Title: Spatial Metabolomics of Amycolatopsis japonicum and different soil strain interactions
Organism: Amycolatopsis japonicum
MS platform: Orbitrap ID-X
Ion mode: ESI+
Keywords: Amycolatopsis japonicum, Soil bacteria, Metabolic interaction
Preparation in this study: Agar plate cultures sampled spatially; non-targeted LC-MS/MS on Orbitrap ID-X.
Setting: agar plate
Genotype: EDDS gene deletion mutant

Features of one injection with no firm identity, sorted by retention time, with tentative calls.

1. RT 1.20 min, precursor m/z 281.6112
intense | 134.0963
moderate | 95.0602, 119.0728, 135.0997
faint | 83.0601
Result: Unknown.

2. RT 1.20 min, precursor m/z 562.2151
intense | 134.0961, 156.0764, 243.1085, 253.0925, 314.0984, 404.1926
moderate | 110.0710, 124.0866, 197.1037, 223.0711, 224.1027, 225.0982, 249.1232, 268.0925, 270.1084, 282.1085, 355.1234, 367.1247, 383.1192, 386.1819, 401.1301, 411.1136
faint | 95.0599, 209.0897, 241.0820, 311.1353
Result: Neutral losses: C6H8O6 to 386.1819. By mass alone: 156.0764 C6H10N3O2+, 134.0961 C9H12N+, 124.0866 C6H10N3+, 110.0710 C5H8N3+. Ranked ion formulas (unconfirmed): C25H32N5O10+ (100% of fragment height).

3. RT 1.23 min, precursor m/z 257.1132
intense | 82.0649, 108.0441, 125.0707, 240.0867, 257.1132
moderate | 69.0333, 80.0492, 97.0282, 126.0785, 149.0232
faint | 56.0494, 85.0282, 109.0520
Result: Tentatively 1-(beta-Ribofuranosyl)-1,4-dihydronicotinamide, NC(=O)C1=CN(C2OC(CO)C(O)C2O)C=CC1 (C11H16N2O5, [M+H]+). Estimated probability 0.52.
Structure candidates for C11H16N2O5 [M+H]+, most likely first: 1-(beta-Ribofuranosyl)-1,4-dihydronicotinamide, NC(=O)C1=CN(C2OC(CO)C(O)C2O)C=CC1 0.52 | other 0.48
Assigned peaks: m/z 56.0494 C3H6N+ | m/z 69.0333 C4H5O+ | m/z 80.0492 C5H6N+ | m/z 82.0649 C5H8N+ | m/z 85.0282 C4H5O2+ | m/z 97.0282 C5H5O2+ | m/z 108.0441 C6H6NO+ | m/z 125.0707 C6H9N2O+ | m/z 149.0232 C8H5O3+ | m/z 240.0867 C11H14NO5+ (loss of NH3) | m/z 257.1132 precursor

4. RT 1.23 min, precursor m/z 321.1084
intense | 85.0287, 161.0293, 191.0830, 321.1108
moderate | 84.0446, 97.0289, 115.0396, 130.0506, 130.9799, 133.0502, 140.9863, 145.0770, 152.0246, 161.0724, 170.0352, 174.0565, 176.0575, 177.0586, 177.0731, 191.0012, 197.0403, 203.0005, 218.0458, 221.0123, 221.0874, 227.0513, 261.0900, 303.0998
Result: By mass alone: 97.0289 C5H5O2+, 85.0287 C4H5O2+, 84.0446 C4H6NO+.

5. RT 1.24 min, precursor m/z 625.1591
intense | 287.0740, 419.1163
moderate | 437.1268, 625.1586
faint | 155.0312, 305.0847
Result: C22H34NaO19+; most likely C22H34O19 as [M+Na]+. No structure assigned. Likely class: Organooxygen compounds. Estimated probability 0.82.
Structure candidates for C22H34O19 [M+Na]+, most likely first: Ribocitrin, O=C(O)CCC(CC(=O)O)(OC1OC(CO)C(OC2OC(CO)C(O)C2OC2OC(CO)C(O)C2O)C1O)C(=O)O 0.46 | O=C(O)CCC(CC(=O)O)(OC1OC(CO)C(OC2OC(CO)C(O)C2O)C1OC1OC(CO)C(O)C1O)C(=O)O 0.18 | other 0.36
Assigned peaks: m/z 155.0312 C5H8NaO4+ | m/z 287.0740 C10H16NaO8+ | m/z 305.0847 C10H18NaO9+ | m/z 625.1586 precursor

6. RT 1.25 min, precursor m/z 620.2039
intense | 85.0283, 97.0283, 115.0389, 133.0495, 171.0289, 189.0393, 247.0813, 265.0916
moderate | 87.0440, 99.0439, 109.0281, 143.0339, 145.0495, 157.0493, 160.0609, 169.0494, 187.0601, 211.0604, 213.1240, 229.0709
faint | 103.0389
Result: C22H38NO19+; most likely C22H34O19 as [M+NH4]+. No structure assigned. Likely class: Organooxygen compounds. Estimated probability 0.85.
Structure candidates for C22H34O19 [M+NH4]+, most likely first: Ribocitrin, O=C(O)CCC(CC(=O)O)(OC1OC(CO)C(OC2OC(CO)C(O)C2OC2OC(CO)C(O)C2O)C1O)C(=O)O 0.43 | O=C(O)CCC(CC(=O)O)(OC1OC(CO)C(OC2OC(CO)C(O)C2O)C1OC1OC(CO)C(O)C1O)C(=O)O 0.11 | other 0.46
Assigned peaks: m/z 85.0283 C4H5O2+ | m/z 87.0440 C4H7O2+ | m/z 97.0283 C5H5O2+ | m/z 99.0439 C5H7O2+ | m/z 103.0389 C4H7O3+ | m/z 109.0281 C6H5O2+ | m/z 115.0389 C5H7O3+ | m/z 133.0495 C5H9O4+ | m/z 143.0339 C6H7O4+ | m/z 145.0495 C6H9O4+ | m/z 157.0493 C7H9O4+ | m/z 160.0609 C6H10NO4+ | m/z 169.0494 C8H9O4+ | m/z 171.0289 C7H7O5+ | m/z 187.0601 C8H11O5+ | m/z 189.0393 C7H9O6+ | m/z 211.0604 C10H11O5+ | m/z 229.0709 C10H13O6+ | m/z 247.0813 C10H15O7+ | m/z 265.0916 C10H17O8+

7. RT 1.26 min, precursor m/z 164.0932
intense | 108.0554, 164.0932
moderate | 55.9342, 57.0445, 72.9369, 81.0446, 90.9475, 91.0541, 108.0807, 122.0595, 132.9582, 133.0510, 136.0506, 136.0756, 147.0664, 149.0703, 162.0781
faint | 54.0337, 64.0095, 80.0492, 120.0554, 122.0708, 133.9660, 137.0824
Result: Tentatively 6-dimethylaminopurine, CN(C)c1ncnc2nc[nH]c12 (C7H9N5, [M+H]+). This scan alone may not settle the call. Estimated probability 0.61.
Structure candidates for C7H9N5 [M+H]+, most likely first: 6-dimethylaminopurine, CN(C)c1ncnc2nc[nH]c12 0.61 | other 0.39
Assigned peaks: m/z 54.0337 C3H4N+ | m/z 57.0445 C2H5N2+ | m/z 80.0492 C5H6N+ (loss of C2H4N4) | m/z 81.0446 C4H5N2+ (loss of C3H5N3) | m/z 108.0554 C5H6N3+ (loss of C2H4N2) | m/z 120.0554 C6H6N3+ (loss of CH4N2) | m/z 122.0595 C5H6N4+• | m/z 122.0708 C6H8N3+ (loss of CH2N2) | m/z 133.0510 C6H5N4+ (loss of CH5N) | m/z 137.0824 C6H9N4+ (loss of HCN) | m/z 147.0664 C7H7N4+ (loss of NH3) | m/z 149.0703 C6H7N5+• | m/z 164.0932 precursor

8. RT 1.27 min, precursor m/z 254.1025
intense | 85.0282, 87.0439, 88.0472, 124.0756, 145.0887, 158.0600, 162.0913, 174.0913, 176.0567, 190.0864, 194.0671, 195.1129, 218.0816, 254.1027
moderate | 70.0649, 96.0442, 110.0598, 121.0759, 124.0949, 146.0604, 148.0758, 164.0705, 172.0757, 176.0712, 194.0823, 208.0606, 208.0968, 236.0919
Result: Composition C12H16NO5+; not identified further. This scan alone may not settle the call. Estimated probability 0.95.
Assigned peaks: m/z 70.0649 C4H8N+ | m/z 85.0282 C4H5O2+ | m/z 87.0439 C4H7O2+ | m/z 96.0442 C5H6NO+ | m/z 110.0598 C6H8NO+ | m/z 124.0756 C7H10NO+ | m/z 145.0887 C10H11N+• | m/z 146.0604 C9H8NO+ | m/z 148.0758 C9H10NO+ | m/z 158.0600 C10H8NO+ (loss of C2H8O4) | m/z 162.0913 C10H12NO+ (loss of C2H4O4) | m/z 164.0705 C9H10NO2+ (loss of C3H6O3) | m/z 172.0757 C11H10NO+ (loss of CH6O4) | m/z 174.0913 C11H12NO+ (loss of CH4O4) | m/z 176.0712 C10H10NO2+ (loss of C2H6O3) | m/z 190.0864 C11H12NO2+ (loss of CH2O2 + H2O) | m/z 208.0606 C10H10NO4+ (loss of C2H6O) | m/z 208.0968 C11H14NO3+ (loss of CH2O2) | m/z 218.0816 C12H12NO3+ (loss of 2 H2O) | m/z 236.0919 C12H14NO4+ (loss of H2O) | m/z 254.1027 precursor

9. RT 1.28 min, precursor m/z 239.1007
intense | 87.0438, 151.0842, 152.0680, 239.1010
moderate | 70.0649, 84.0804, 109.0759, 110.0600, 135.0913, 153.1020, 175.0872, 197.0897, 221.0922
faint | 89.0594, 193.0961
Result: Likely 2,5-Bis(acetylamino)pentanoic acid, CC(=O)NCCCC(NC(C)=O)C(=O)O (C9H16N2O4, [M+Na]+). Likely class: Carboxylic acids and derivatives. Estimated probability 0.71.
Structure candidates for C9H16N2O4 [M+Na]+, most likely first: 2,5-Bis(acetylamino)pentanoic acid, CC(=O)NCCCC(NC(C)=O)C(=O)O 0.71 | other 0.29
Assigned peaks: m/z 70.0649 C4H8N+ | m/z 84.0804 C5H10N+ | m/z 87.0438 C4H7O2+ | m/z 89.0594 C4H9O2+ | m/z 109.0759 C6H9N2+ | m/z 110.0600 C6H8NO+ | m/z 135.0913 C8H11N2+ | m/z 151.0842 C6H12N2NaO+ (loss of C3H4O3) | m/z 152.0680 C6H11NNaO2+ (loss of C3H5NO2) | m/z 153.1020 C8H13N2O+ (loss of CH3NaO3) | m/z 197.0897 C7H14N2NaO3+ (loss of C2H2O) | m/z 239.1010 precursor

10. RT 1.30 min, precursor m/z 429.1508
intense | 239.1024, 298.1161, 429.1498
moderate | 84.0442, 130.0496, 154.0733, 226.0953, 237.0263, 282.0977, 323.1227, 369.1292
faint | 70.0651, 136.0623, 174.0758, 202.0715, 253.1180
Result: Ranked ion formulas (unconfirmed): C18H25N2O10+ (93% of fragment height). Top candidate: [M+H]+ of C18H24N2O10. Assuming C18H25N2O10+: main product ions: 369.1292 C16H21N2O8+, 323.1227 C15H19N2O6+, 282.0977 C13H16NO6+, 253.1180 C12H17N2O4+, 239.1024 C11H15N2O4+, 202.0715 C8H12NO5+, 174.0758 C7H12NO4+, 130.0496 C5H8NO3+, 84.0442 C4H6NO+, 70.0651 C4H8N+.

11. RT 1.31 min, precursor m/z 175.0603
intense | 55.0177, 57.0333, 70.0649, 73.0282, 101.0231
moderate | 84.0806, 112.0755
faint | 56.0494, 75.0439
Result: By mass alone: 112.0755 C6H10NO+, 101.0231 C4H5O3+, 73.0282 C3H5O2+, 70.0649 C4H8N+, 57.0333 C3H5O+, 55.0177 C3H3O+.

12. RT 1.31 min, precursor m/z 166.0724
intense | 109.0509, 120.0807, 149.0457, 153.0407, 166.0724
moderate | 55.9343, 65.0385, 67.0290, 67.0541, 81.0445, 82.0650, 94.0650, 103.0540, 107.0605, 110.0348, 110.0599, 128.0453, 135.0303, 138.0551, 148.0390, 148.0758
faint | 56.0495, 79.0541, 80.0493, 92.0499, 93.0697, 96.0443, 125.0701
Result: C6H8N5O+; most likely C6H7N5O as [M+H]+. No structure assigned.

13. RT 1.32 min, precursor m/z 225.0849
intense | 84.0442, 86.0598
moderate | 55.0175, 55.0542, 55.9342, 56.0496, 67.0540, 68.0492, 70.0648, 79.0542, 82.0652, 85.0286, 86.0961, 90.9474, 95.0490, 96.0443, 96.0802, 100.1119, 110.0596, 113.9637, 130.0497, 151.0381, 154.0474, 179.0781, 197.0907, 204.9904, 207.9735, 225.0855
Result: C8H14N2NaO4+; most likely C8H14N2O4 as [M+Na]+. No structure assigned. This scan alone may not settle the call. Estimated probability 0.90.
Structure candidates for C8H14N2O4 [M+Na]+, most likely first: Hydroxyprolyl-Alanine, CC(NC(=O)C1CC(O)CN1)C(=O)O 0.34 | 2-[[(2S)-2-acetamidopropanoyl]amino]propanoic acid, CC(=O)NC(C)C(=O)NC(C)C(=O)O 0.03 | other 0.63
Assigned peaks: m/z 55.0175 C3H3O+ | m/z 55.0542 C4H7+ | m/z 56.0496 C3H6N+ | m/z 67.0540 C5H7+ | m/z 68.0492 C4H6N+ | m/z 70.0648 C4H8N+ | m/z 79.0542 C6H7+ | m/z 82.0652 C5H8N+ | m/z 84.0442 C4H6NO+ | m/z 85.0286 C4H5O2+ | m/z 86.0598 C4H8NO+ | m/z 86.0961 C5H12N+ | m/z 95.0490 C6H7O+ | m/z 96.0443 C5H6NO+ | m/z 96.0802 C6H10N+ | m/z 100.1119 C6H14N+ | m/z 110.0596 C6H8NO+ | m/z 130.0497 C5H8NO3+ (loss of C3H6NNaO) | m/z 151.0381 C8H7O3+ (loss of H7N2NaO) | m/z 154.0474 C5H9NNaO3+ (loss of C3H5NO) | m/z 179.0781 C7H12N2NaO2+ (loss of CH2O2) | m/z 225.0855 precursor

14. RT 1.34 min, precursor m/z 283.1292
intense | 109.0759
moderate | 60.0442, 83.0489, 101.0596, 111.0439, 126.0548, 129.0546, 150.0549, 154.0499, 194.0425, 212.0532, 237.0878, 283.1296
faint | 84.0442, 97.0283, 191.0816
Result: Ion formula probably C13H19N2O5+. This scan alone may not settle the call. Estimated probability 0.70.
Assigned peaks: m/z 60.0442 C2H6NO+ | m/z 83.0489 C5H7O+ | m/z 84.0442 C4H6NO+ | m/z 97.0283 C5H5O2+ | m/z 101.0596 C5H9O2+ | m/z 109.0759 C6H9N2+ | m/z 111.0439 C6H7O2+ | m/z 126.0548 C6H8NO2+ | m/z 129.0546 C6H9O3+ | m/z 150.0549 C8H8NO2+ | m/z 154.0499 C7H8NO3+ | m/z 191.0816 C10H11N2O2+ (loss of C3H8O3) | m/z 283.1296 precursor

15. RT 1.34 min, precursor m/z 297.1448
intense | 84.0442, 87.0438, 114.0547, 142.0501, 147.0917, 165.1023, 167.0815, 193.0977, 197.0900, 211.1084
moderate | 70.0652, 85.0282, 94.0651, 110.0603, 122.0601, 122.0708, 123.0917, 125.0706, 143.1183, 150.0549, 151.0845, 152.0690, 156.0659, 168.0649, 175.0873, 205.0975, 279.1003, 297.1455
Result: Neutral losses: C5H8O4 to 165.1023. By mass alone: 167.0815 C8H11N2O2+, 165.1023 C9H13N2O+, 156.0659 C7H10NO3+, 147.0917 C9H11N2+, 143.1183 C7H15N2O+, 142.0501 C6H8NO3+, 125.0706 C6H9N2O+, 123.0917 C7H11N2+, 122.0708 C6H8N3+, 122.0601 C7H8NO+, 114.0547 C5H8NO2+, 110.0603 C6H8NO+, 94.0651 C6H8N+, 87.0438 C4H7O2+, 85.0282 C4H5O2+, 84.0442 C4H6NO+, 70.0652 C4H8N+. Ranked ion formulas (unconfirmed): C14H21N2O5+ (82% of fragment height).
